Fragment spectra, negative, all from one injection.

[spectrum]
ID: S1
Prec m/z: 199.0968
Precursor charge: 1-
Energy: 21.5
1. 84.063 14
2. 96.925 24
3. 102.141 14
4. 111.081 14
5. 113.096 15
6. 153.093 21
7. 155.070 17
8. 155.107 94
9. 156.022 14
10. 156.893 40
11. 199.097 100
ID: Losses from the precursor: CO2 to 155.107, C3H2O3 to 113.096. RT = 13.5 min

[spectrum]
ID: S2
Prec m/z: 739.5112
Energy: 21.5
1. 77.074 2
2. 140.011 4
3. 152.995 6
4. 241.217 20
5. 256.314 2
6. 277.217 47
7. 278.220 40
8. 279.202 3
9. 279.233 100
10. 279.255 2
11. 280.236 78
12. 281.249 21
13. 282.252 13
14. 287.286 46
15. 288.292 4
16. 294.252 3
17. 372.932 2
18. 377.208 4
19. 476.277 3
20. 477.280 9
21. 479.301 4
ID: [M-H]- of PE 36:4, C41H74NO8P. The selected precursor is its M+1 isotope peak. (p = 0.92). RT = 13.5 min

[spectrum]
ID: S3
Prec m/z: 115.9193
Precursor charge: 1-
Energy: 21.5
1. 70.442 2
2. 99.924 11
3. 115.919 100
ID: Reads as inorganic or metal-containing ion. This scan alone may not settle the call. (p = 0.78). RT = 13.5 min

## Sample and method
Species: Solanum lycopersicum
Acquired on: Thermo Q Exactive Plus Orbitrap
Study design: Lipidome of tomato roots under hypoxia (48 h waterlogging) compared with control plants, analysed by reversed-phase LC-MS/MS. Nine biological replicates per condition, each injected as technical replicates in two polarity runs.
Strain: Moneymaker
Treatment: hypoxia (48 h waterlogging)
Extract: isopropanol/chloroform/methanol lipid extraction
Method: C30 reversed phase, negative mode
Material: roots
Project: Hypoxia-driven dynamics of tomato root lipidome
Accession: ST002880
